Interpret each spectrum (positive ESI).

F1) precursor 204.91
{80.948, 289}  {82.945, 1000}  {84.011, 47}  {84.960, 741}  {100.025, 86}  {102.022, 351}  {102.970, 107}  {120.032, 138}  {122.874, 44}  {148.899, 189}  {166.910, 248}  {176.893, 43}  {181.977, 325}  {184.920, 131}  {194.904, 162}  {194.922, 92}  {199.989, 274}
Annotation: Reads as inorganic or metal-containing ion. Estimated probability 0.80. Eluted at 0.6 min.

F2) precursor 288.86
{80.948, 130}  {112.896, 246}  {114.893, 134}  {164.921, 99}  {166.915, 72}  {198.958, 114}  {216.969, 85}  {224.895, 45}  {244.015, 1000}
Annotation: Reads as inorganic or metal-containing ion. Estimated probability 0.65. Eluted at 0.6 min.

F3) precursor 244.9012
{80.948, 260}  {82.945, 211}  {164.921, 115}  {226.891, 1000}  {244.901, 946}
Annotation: Reads as inorganic or metal-containing ion. Estimated probability 0.80. Eluted at 0.6 min.

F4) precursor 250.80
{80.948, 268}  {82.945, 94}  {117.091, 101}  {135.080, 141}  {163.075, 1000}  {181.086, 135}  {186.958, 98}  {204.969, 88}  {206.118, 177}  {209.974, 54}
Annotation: Unassigned. Eluted at 0.7 min.

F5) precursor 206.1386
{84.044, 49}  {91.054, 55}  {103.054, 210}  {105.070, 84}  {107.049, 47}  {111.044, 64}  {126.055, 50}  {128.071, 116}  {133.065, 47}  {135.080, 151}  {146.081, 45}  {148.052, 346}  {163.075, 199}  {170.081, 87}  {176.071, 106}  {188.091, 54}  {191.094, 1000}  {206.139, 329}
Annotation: No annotation. Eluted at 0.7 min.

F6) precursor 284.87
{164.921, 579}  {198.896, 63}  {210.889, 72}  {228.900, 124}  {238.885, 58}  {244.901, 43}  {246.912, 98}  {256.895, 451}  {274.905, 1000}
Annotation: Reads as inorganic or metal-containing ion. Estimated probability 0.80. Eluted at 0.7 min.

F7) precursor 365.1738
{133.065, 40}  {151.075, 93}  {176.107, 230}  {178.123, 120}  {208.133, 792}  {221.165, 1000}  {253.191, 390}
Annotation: Small ions: 151.075 C9H11O2+. Eluted at 0.7 min.

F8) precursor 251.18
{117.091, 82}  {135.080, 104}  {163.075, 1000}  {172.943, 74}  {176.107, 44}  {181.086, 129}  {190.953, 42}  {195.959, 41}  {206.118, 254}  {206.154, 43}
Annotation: Small ions: 117.091 C6H13O2+. Eluted at 0.7 min.

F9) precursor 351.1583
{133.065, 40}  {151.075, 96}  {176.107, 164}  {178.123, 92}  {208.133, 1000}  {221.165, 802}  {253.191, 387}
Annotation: Small ions: 151.075 C9H11O2+. Eluted at 0.7 min.

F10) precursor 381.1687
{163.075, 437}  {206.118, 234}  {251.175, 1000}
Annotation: No annotation. Eluted at 0.7 min.

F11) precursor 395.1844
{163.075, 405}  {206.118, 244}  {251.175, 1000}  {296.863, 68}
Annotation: Unknown. Eluted at 0.7 min.

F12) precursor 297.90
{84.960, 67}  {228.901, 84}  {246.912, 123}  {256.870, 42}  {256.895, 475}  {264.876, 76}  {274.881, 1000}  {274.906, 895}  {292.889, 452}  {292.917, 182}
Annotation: Reads as inorganic or metal-containing ion. Estimated probability 0.80. Eluted at 0.7 min.

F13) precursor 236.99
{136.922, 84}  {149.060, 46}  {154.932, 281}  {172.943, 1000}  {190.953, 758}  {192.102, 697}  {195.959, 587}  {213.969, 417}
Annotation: Reads as inorganic or metal-containing ion. Estimated probability 0.80. Eluted at 0.7 min.

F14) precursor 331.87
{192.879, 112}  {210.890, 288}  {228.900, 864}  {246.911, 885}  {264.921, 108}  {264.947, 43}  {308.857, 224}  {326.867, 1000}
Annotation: Reads as inorganic or metal-containing ion. Estimated probability 0.65. Eluted at 0.7 min.

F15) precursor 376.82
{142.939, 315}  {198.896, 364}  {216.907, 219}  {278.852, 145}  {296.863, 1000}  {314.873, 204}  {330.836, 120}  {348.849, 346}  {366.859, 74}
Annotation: Reads as inorganic or metal-containing ion. Estimated probability 0.80. Eluted at 0.7 min.

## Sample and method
Source given for the study: environmental samples
Mass spectrometer: Q Exactive
Preparation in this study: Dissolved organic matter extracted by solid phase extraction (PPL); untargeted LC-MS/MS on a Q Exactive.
Run details: setting: coral reef incubation experiment; material: coral reef dissolved organic matter (PPL extract); extract: solid phase extraction PPL
Dataset: Coral reef DOM - REACTOME Hawaii 2017
Tags: Coral, Incubation, Marine DOM
Accession: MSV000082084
